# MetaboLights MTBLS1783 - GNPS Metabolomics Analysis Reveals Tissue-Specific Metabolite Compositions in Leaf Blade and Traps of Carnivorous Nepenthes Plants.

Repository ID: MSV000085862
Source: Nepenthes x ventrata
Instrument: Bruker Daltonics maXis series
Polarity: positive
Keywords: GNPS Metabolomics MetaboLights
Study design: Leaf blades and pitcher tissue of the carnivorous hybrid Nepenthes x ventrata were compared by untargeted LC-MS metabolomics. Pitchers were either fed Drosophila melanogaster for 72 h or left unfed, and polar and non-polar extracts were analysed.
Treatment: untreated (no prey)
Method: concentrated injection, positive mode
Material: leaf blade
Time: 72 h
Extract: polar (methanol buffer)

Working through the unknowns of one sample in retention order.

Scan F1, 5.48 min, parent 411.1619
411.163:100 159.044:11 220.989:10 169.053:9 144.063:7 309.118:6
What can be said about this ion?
Ion formula probably C18H28NaO9+. Another ion of the same compound would help confirm this.

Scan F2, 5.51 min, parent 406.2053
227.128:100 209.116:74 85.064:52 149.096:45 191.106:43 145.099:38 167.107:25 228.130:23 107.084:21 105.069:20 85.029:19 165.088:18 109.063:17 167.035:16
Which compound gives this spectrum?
Tentatively 12:4+3O fatty acyl hexoside, O=C(O)CC1CCC(=O)C1CC=CCCOC1OC(CO)C(O)C(O)C1O or a related isomer (C18H28O9, [M+NH4]+). Confidence 0.58.
Annotated peaks: 85.064 = C5H9O+; 105.069 = C8H9+; 107.084 = C8H11+; 149.096 = C10H13O+; 167.107 = C10H15O2+; 191.106 = C12H15O2+; 209.116 = C12H17O3+; 227.128 = C12H19O4+
Structure candidates for C18H28O9 [M+NH4]+, most likely first: 12:4+3O fatty acyl hexoside, O=C(O)CC1CCC(=O)C1CC=CCCOC1OC(CO)C(O)C(O)C1O: 0.17; O=C(O)CC1CCC(=O)C1CC=CCCOC1C(CO)OC(O)C(O)C1O: 0.13; beta-Glucopyranosyl-11-hydroxyjasmonic acid, CC(C=CCC1C(=O)CCC1CC(=O)O)OC1OC(CO)C(O)C(O)C1O: 0.07; none of these: 0.63

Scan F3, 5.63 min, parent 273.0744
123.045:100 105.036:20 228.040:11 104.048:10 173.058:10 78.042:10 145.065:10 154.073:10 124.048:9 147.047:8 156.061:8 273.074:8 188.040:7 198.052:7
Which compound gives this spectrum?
Ion formula C15H13O5+; adduct and structure open. A better scan would help confirm this.

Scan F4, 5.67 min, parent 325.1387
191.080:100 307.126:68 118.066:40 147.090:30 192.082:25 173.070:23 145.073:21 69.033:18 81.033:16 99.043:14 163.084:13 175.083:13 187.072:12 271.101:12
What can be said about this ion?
Tentatively Quinoxalinedione + 2Methyl +, Cc1cc2[nH]c(=O)c(=O)n(CC(O)C(O)C(O)CO)c2cc1C or a related isomer (C15H20N2O6, [M+H]+). Confidence 0.58.
Annotated peaks: 69.033 = C4H5O+; 81.033 = C5H5O+; 118.066 = C8H8N+; 147.090 = C9H11N2+; 173.070 = C10H9N2O+; 187.072 = C7H11N2O4+; 191.080 = C10H11N2O2+
Structure candidates for C15H20N2O6 [M+H]+, most likely first: Quinoxalinedione + 2Methyl +, Cc1cc2[nH]c(=O)c(=O)n(CC(O)C(O)C(O)CO)c2cc1C: 0.43; Cc1cc2[nH]c(=O)c(=O)n(C(O)C(O)C(O)CCO)c2cc1C (in silico): 0.03; none of these: 0.54

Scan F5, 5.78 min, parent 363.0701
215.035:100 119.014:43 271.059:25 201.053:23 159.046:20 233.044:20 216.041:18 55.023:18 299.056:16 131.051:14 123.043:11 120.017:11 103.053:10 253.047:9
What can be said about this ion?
Ion formula probably C17H15O9+. A better scan would help confirm this.

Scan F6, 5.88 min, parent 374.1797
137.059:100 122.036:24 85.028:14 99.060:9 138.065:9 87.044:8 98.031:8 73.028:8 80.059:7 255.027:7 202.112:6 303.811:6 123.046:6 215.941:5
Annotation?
Tentatively Zingerone I(2)-glucopyranoside, COc1cc(CCC(C)=O)ccc1OC1OC(CO)C(O)C(O)C1O or a related isomer (C17H24O8, [M+NH4]+). Likely class: Organooxygen compounds. A better scan would help confirm this. Confidence 0.62.
Annotated peaks: 73.028 = C3H5O2+; 85.028 = C4H5O2+; 87.044 = C4H7O2+; 122.036 = C7H6O2+•; 137.059 = C8H9O2+
Structure candidates for C17H24O8 [M+NH4]+, most likely first: Zingerone I(2)-glucopyranoside, COc1cc(CCC(C)=O)ccc1OC1OC(CO)C(O)C(O)C1O: 0.62; none of these: 0.38

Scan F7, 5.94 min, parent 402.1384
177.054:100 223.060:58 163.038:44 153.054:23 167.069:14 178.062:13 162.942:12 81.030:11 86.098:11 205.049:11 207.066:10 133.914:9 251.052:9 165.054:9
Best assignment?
Ion C17H24NO10+, likely [M+NH4]+ of C17H20O10; structure open. Confidence 0.76.
Annotated peaks: 153.054 = C8H9O3+; 163.038 = C9H7O3+; 165.054 = C9H9O3+; 167.069 = C9H11O3+; 177.054 = C10H9O3+; 178.062 = C10H10O3+•; 205.049 = C11H9O4+; 223.060 = C11H11O5+

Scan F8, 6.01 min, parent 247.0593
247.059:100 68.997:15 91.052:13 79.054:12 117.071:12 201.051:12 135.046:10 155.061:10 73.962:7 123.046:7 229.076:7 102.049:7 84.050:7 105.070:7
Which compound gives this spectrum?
Ion formula C13H11O5+; adduct and structure open.

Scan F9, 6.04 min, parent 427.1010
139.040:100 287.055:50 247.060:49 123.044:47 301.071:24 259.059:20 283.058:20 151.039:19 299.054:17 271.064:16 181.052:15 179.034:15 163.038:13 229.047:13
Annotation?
Ion C22H19O9+, likely [M+H]+ of C22H18O9; structure open. Confidence 0.80.
Annotated peaks: 123.044 = C7H7O2+; 151.039 = C8H7O3+; 163.038 = C9H7O3+; 179.034 = C9H7O4+; 247.060 = C13H11O5+; 259.059 = C14H11O5+; 283.058 = C16H11O5+; 287.055 = C15H11O6+; 299.054 = C16H11O6+; 301.071 = C16H13O6+

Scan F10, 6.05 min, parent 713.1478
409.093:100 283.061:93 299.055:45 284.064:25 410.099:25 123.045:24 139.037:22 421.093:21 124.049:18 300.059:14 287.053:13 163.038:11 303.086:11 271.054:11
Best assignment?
Ion C37H29O15+, likely [M+H]+ of C37H28O15; structure open.

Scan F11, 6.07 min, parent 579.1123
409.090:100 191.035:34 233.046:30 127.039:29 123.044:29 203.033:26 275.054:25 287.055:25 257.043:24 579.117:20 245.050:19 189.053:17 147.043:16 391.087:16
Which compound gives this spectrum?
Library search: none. No confident formula. Small ions: 127.039 C6H7O3+.

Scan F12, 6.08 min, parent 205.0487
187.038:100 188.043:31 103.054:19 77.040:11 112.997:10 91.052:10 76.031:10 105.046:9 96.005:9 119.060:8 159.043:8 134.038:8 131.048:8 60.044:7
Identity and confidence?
Ion formula C11H9O4+; adduct and structure open. A better scan would help confirm this. Confidence 0.97.
Annotated peaks: 103.054 = C8H7+; 131.048 = C9H7O+ (loss of C2H2O3); 159.043 = C10H7O2+ (loss of CH2O2); 187.038 = C11H7O3+ (loss of H2O)

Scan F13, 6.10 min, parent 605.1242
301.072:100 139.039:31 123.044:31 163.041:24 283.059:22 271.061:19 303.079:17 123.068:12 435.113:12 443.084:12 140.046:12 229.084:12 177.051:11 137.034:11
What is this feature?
Ion formula probably C31H25O13+. A better scan would help confirm this.

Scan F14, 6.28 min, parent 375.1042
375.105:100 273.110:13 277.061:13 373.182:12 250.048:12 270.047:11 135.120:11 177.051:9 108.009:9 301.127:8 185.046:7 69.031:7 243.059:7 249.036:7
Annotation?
Ion formula probably C18H16N4NaO4+. A better scan would help confirm this. Confidence 0.71.
Annotated peaks: 69.031 = C2H6NaO+; 177.051 = C8H10NaO3+; 185.046 = C11H7NO2+•; 270.047 = C11H9N3NaO4+; 273.110 = C15H14N4Na+; 277.061 = C16H9N2O3+ (loss of C2H7N2NaO); 375.105 = C18H16N4NaO4+ (precursor)

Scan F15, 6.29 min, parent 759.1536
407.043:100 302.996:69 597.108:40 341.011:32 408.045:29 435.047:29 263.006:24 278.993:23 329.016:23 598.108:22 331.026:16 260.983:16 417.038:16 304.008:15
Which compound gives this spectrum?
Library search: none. No confident formula.

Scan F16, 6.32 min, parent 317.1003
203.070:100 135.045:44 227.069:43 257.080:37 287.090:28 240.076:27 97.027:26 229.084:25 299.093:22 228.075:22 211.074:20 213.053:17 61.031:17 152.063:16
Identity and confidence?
Ion formula C17H17O6+; adduct and structure open. A better scan would help confirm this. Confidence 0.96.
Annotated peaks: 97.027 = C5H5O2+; 203.070 = C12H11O3+; 211.074 = C14H11O2+; 213.053 = C13H9O3+; 227.069 = C14H11O3+ (loss of C3H6O3); 229.084 = C14H13O3+ (loss of C3H4O3); 257.080 = C15H13O4+ (loss of C2H4O2); 287.090 = C16H15O5+ (loss of CH2O)

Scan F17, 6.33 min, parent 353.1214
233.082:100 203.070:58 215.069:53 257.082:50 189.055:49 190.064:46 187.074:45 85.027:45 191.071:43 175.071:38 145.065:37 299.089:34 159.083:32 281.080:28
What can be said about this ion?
Ion C17H21O8+, likely [M+H]+ of C17H20O8; structure open.

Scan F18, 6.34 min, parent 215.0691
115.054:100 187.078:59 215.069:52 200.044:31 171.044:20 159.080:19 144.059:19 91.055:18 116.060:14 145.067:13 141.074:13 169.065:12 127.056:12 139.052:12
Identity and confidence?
Ion formula C13H11O3+; adduct and structure open. A better scan would help confirm this.

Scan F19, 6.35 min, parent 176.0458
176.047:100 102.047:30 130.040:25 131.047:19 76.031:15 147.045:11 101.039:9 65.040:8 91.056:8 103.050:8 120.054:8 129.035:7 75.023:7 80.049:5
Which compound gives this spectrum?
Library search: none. No confident formula. Losses from the precursor: CH2O2 to 130.040, C2H2O3 to 102.047. Small ions: 130.040 C7H4N3+, 80.049 C5H6N+.

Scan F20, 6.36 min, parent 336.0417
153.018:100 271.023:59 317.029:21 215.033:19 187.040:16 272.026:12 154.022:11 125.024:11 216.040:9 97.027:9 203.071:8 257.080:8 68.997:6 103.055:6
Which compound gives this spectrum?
Ion C15H11O9+, likely [M+H]+ of C15H10O9; structure open. What was isolated is the M+1 isotope of that ion. Confidence 0.73.

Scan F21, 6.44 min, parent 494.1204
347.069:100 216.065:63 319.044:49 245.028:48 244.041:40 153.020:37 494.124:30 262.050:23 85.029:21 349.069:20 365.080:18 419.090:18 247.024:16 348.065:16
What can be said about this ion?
Ion C21H24N3O9S+, likely [M+H]+ of C21H23N3O9S; structure open. Likely class: Carboxylic acids and derivatives. A better scan would help confirm this. Confidence 0.76.
Annotated peaks: 85.029 = C4H5O2+; 216.065 = C12H10NO3+; 245.028 = C9H9O8+; 247.024 = C7H9N3O5S+•; 262.050 = C10H14O6S+•; 319.044 = C15H11O8+; 347.069 = C16H15N2O5S+; 348.065 = C15H14N3O5S+; 365.080 = C16H17N2O6S+; 419.090 = C19H19N2O7S+ (loss of C2H5NO2); 494.124 = C21H24N3O9S+ (precursor)
Structure candidates for C21H23N3O9S [M+H]+, most likely first: CC1=C(SCC(NC(=O)CCC(N)C(=O)O)C(=O)NCC(=O)O)C(=O)c2c(O)cccc2C1=O: 0.36; none of these: 0.64

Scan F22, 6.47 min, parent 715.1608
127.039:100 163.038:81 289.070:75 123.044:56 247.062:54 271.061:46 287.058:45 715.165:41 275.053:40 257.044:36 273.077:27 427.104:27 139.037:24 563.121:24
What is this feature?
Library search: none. No confident formula. Small ions: 123.044 C7H7O2+.

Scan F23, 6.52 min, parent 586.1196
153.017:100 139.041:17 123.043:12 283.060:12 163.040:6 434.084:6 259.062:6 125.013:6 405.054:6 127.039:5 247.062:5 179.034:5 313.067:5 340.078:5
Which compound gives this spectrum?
Ion formula probably C24H28NO14S+. A better scan would help confirm this. Confidence 0.72.
Annotated peaks: 123.043 = C7H7O2+; 127.039 = C6H7O3+; 153.017 = C7H5O4+; 179.034 = C9H7O4+; 313.067 = C21H13OS+; 340.078 = C22H14NOS+; 434.084 = C23H16NO8+

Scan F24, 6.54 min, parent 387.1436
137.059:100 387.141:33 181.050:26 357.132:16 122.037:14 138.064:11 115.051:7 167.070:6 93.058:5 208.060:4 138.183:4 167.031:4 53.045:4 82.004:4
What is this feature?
Ion formula C21H23O7+; adduct and structure open. A better scan would help confirm this. Confidence 0.92.
Annotated peaks: 122.037 = C7H6O2+•; 137.059 = C8H9O2+; 167.070 = C9H11O3+; 181.050 = C9H9O4+; 357.132 = C20H21O6+ (loss of CH2O); 387.141 = C21H23O7+ (precursor)

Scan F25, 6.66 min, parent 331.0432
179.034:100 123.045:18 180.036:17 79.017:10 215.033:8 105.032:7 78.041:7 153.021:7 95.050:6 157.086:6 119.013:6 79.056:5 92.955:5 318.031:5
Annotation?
Ion formula probably C16H11O8+. A better scan would help confirm this. Confidence 0.72.
Annotated peaks: 79.017 = C5H3O+; 179.034 = C9H7O4+; 215.033 = C12H7O4+

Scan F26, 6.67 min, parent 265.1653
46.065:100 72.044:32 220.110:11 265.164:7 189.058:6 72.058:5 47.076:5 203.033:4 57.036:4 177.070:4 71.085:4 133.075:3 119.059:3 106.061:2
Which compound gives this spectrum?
[M+H]+ of C13H20N4O2, probably 3,3'-(4-Methylbenzene-1,3-diyl)bis(1,1-dimethylurea), Cc1ccc(NC(=O)N(C)C)cc1NC(=O)N(C)C. A better scan would help confirm this. Confidence 0.72.
Annotated peaks: 46.065 = C2H8N+; 72.044 = C3H6NO+; 265.164 = C13H21N4O2+ (precursor)
Structure candidates for C13H20N4O2 [M+H]+, most likely first: 3,3'-(4-Methylbenzene-1,3-diyl)bis(1,1-dimethylurea), Cc1ccc(NC(=O)N(C)C)cc1NC(=O)N(C)C: 0.72; none of these: 0.28

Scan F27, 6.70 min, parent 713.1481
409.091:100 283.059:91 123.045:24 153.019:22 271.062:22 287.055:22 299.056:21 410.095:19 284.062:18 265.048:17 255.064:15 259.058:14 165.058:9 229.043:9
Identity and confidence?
Ion C37H29O15+, likely [M+H]+ of C37H28O15; structure open. Confidence 0.88.
Annotated peaks: 255.064 = C15H11O4+; 265.048 = C16H9O4+; 283.059 = C16H11O5+; 287.055 = C15H11O6+; 409.091 = C22H17O8+

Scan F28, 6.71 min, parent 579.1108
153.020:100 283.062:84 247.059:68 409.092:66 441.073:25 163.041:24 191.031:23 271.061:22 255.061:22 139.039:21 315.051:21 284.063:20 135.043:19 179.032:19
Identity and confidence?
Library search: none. No confident formula. Small ions: 139.039 C7H7O3+.

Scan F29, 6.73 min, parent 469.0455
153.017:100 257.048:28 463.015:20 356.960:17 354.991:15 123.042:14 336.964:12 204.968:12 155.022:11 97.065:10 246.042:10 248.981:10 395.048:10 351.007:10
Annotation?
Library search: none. No confident formula.
